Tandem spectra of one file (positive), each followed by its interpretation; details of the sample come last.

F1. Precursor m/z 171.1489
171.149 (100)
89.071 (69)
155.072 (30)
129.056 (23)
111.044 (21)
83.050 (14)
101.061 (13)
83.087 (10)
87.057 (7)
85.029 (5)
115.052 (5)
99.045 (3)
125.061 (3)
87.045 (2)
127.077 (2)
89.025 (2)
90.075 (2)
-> Ion formula probably C9H19N2O+. Estimated probability 0.69. tR 0.1 min.
Structure candidates for C9H18N2O [M+H]+, most likely first: 2-amino-N-cyclohexylpropanamide, CC(N)C(=O)NC1CCCCC1, p=0.08; 3-Cyclohexyl-1,1-dimethylurea, CN(C)C(=O)NC1CCCCC1, p=0.06; other, p=0.86
Fragment ions: 171.149 precursor; 89.071 C3H9N2O+; 87.057 C3H7N2O+; 83.087 C6H11+; 83.050 C5H7O+

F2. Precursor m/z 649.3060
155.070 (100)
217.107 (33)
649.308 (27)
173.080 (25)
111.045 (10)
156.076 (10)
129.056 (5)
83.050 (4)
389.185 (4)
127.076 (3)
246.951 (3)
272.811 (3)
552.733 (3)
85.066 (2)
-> Ion formula probably C30H49O15+. Estimated probability 0.66. tR 0.1 min.
Structure candidates for C30H48O15 [M+H]+, most likely first: O=C1CCCCC(=O)OCCOCCOC(=O)CCCCC(=O)OCCOCCOC(=O)CCCCC(=O)OCCOCCO1 (in silico), p=0.22; other, p=0.78
Fragment ions: 649.308 precursor; 217.107 C10H17O5+; 173.080 C8H13O4+; 129.056 C6H9O3+; 111.045 C6H7O2+; 83.050 C5H7O+

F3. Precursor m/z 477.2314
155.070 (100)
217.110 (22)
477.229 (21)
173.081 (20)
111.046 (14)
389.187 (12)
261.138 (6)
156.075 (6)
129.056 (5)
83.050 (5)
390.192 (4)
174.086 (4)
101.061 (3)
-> Likely formula C22H36O11 ([M+H]+, ion C22H37O11+). Estimated probability 0.77. tR 0.1 min.
Structure candidates for C22H36O11 [M+H]+, most likely first: O=C1CCCCC(=O)OCCOCCOC(=O)CCCCC(=O)OCCOCCOCCO1 (in silico), p=0.20; other, p=0.80
Fragment ions: 477.229 precursor; 173.081 C8H13O4+; 129.056 C6H9O3+; 111.046 C6H7O2+; 83.050 C5H7O+

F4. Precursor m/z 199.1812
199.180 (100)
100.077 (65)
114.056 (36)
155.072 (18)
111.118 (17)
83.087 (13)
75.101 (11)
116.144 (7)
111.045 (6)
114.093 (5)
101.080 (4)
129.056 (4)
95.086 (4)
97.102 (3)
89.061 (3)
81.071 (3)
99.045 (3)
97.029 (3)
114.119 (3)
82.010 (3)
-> Ion formula probably C11H23N2O+. This scan alone may not settle the call. Estimated probability 0.55. tR 0.1 min.
Fragment ions: 199.180 precursor; 116.144 C7H18N+; 114.093 C6H12NO+; 111.118 C8H15+; 100.077 C5H10NO+; 97.102 C7H13+; 95.086 C7H11+; 83.087 C6H11+; 81.071 C6H9+

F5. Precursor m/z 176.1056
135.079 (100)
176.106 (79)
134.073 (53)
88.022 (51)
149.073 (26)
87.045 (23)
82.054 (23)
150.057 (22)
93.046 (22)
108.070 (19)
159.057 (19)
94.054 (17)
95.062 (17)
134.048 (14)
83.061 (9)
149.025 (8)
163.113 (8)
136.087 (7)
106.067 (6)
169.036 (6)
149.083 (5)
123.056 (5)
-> Ion formula probably C11H14NO+. This scan alone may not settle the call. tR 0.1 min.

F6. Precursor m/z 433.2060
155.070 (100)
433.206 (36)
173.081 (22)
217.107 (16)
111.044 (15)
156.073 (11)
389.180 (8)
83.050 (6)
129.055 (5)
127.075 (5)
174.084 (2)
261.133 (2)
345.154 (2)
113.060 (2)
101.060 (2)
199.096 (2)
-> [M+H]+ of C20H32O10; best candidate, uncertain: 1,4,7,14,17,20-hexaoxacyclohexacosane-8,13,21,26-tetrone, O=C1CCCCC(=O)OCCOCCOC(=O)CCCCC(=O)OCCOCCO1. Class: Carboxylic acids and derivatives. Estimated probability 0.67. tR 0.1 min.
Structure candidates for C20H32O10 [M+H]+, most likely first: 1,4,7,14,17,20-hexaoxacyclohexacosane-8,13,21,26-tetrone, O=C1CCCCC(=O)OCCOCCOC(=O)CCCCC(=O)OCCOCCO1, p=0.67; other, p=0.33
Fragment ions: 433.206 precursor; 389.180 C18H29O9+; 217.107 C10H17O5+; 173.081 C8H13O4+; 129.055 C6H9O3+; 127.075 C7H11O2+; 111.044 C6H7O2+; 83.050 C5H7O+

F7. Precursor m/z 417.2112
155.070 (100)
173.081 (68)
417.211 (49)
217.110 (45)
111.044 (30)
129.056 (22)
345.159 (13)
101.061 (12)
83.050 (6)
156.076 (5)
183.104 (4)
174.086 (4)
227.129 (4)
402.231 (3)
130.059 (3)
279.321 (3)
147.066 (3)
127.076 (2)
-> Likely formula C20H32O9 ([M+H]+, ion C20H33O9+). Estimated probability 0.73. tR 0.1 min.
Structure candidates for C20H32O9 [M+H]+, most likely first: O=C1CCCCC(=O)OCCOCCOC(=O)CCCCC(=O)OCCCCO1 (in silico), p=0.12; CC1CCOC(=O)CCCCC(=O)OCCOCCOC(=O)CCCCC(=O)O1 (in silico), p=0.03; other, p=0.85
Fragment ions: 417.211 precursor; 345.159 C16H25O8+; 183.104 C10H15O3+; 173.081 C8H13O4+; 129.056 C6H9O3+; 111.044 C6H7O2+; 101.061 C5H9O2+; 83.050 C5H7O+

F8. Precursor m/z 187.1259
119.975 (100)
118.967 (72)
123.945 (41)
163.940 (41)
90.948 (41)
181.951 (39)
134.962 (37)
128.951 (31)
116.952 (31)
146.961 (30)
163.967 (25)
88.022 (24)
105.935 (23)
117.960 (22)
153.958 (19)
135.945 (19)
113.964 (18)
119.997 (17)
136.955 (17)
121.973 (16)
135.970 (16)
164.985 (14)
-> Likely inorganic or metal-containing ion. Estimated probability 0.80. tR 0.2 min.

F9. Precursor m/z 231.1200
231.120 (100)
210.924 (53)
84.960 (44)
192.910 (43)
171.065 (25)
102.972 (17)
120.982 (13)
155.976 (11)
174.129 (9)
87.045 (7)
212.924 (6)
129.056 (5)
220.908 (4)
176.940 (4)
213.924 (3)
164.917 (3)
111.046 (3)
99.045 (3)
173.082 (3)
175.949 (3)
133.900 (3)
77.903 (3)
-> Ion formula probably C9H20NaO5+. This scan alone may not settle the call. Much of the strong signal is not assigned to this ion. tR 0.2 min.

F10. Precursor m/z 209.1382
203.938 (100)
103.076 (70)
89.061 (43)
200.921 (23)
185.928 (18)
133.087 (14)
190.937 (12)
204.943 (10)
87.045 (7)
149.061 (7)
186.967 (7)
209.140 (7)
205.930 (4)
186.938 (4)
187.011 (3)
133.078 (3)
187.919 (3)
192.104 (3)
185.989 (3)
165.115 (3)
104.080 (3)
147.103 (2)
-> Composition C9H21O5+; not identified further. Much of the strong signal is not assigned to this ion. tR 0.2 min.

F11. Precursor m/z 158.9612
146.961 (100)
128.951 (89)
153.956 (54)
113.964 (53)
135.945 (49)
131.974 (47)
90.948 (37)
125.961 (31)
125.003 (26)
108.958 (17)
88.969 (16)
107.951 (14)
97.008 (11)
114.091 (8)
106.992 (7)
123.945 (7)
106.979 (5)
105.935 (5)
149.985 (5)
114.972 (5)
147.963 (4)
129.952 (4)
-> Likely inorganic or metal-containing ion. Estimated probability 0.80. tR 0.2 min.

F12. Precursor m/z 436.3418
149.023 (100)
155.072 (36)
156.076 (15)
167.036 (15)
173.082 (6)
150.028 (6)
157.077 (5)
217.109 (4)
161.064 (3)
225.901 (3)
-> Likely formula C26H42O4 ([M+NH4]+, ion C26H46NO4+). Class: Benzene and substituted derivatives. This scan alone may not settle the call. Estimated probability 0.71. tR 0.2 min.
Fragment ions: 173.082 C8H13O4+; 149.023 C8H5O3+

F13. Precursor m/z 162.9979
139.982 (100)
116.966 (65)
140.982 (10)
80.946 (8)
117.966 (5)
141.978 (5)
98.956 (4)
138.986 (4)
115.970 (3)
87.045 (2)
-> Likely inorganic or metal-containing ion. Estimated probability 0.80. tR 0.2 min.

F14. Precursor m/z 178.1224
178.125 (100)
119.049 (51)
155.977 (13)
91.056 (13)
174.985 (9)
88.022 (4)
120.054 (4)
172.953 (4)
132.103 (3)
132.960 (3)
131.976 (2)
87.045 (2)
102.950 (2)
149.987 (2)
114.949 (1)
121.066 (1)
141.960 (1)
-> Ion formula probably C11H16NO+. Estimated probability 0.87. tR 0.2 min.
Fragment ions: 178.125 precursor; 119.049 C8H7O+; 91.056 C7H7+

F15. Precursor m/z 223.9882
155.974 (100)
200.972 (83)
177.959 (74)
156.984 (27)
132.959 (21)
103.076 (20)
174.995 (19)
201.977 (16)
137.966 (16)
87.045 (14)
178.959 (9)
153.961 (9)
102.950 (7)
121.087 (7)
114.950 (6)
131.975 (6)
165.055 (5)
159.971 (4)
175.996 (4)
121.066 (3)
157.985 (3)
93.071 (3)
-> Likely inorganic or metal-containing ion. Estimated probability 0.80. tR 0.2 min.

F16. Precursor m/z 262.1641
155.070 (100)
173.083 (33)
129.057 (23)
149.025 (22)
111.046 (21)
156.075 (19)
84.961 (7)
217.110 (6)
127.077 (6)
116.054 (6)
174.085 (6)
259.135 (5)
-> Ion formula probably C12H24NO5+. This scan alone may not settle the call. tR 0.2 min.

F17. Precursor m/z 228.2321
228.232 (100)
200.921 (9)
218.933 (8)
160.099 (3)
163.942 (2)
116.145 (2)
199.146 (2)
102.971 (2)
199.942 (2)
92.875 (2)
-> Ion formula probably C14H30NO+. This scan alone may not settle the call. tR 0.3 min.

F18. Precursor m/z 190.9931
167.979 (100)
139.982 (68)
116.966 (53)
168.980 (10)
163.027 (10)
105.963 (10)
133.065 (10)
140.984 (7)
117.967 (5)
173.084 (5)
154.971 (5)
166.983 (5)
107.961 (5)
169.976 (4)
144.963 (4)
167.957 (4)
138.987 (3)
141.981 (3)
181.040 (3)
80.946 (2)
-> Likely inorganic or metal-containing ion. Estimated probability 0.80. tR 0.3 min.

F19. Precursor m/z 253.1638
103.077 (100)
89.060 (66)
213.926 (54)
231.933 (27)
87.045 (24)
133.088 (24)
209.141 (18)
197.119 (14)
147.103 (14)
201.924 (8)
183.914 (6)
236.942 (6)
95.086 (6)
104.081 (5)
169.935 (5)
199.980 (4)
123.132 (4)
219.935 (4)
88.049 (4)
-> [M+H]+ of C11H24O6; a weak lead is 2,5,8,11,14-Pentaoxahexadecan-16-ol, COCCOCCOCCOCCOCCO or something close to it. Estimated probability 0.64. tR 0.3 min.
Structure candidates for C11H24O6 [M+H]+, most likely first: 2,5,8,11,14-Pentaoxahexadecan-16-ol, COCCOCCOCCOCCOCCO, p=0.38; other, p=0.62
Fragment ions: 147.103 C7H15O3+; 103.077 C5H11O2+; 95.086 C7H11+; 89.060 C4H9O2+; 87.045 C4H7O2+

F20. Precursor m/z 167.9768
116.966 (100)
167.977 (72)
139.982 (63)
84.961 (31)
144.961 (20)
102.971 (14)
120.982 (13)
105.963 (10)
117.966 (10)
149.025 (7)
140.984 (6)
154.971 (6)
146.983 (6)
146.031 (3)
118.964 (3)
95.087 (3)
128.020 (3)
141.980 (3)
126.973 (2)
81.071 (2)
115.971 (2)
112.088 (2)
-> Likely inorganic or metal-containing ion. Estimated probability 0.80. tR 0.3 min.

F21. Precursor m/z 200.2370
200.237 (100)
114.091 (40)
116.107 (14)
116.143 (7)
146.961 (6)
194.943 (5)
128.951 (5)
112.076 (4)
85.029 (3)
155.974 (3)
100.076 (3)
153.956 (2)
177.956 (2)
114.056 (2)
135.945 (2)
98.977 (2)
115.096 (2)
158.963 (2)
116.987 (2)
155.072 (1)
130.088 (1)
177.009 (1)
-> Ion formula probably C13H30N+. tR 0.3 min.

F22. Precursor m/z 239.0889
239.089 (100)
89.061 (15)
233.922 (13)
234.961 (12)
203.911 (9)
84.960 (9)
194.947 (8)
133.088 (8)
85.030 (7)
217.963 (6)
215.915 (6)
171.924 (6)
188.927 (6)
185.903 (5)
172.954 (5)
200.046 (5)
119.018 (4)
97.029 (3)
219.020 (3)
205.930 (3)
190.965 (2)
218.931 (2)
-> Ion formula probably C10H16NaO5+. Another ion of the same compound would help confirm this. tR 0.3 min.

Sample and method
Organism or sample type: Homo sapiens
MS platform: Q Exactive
Preparation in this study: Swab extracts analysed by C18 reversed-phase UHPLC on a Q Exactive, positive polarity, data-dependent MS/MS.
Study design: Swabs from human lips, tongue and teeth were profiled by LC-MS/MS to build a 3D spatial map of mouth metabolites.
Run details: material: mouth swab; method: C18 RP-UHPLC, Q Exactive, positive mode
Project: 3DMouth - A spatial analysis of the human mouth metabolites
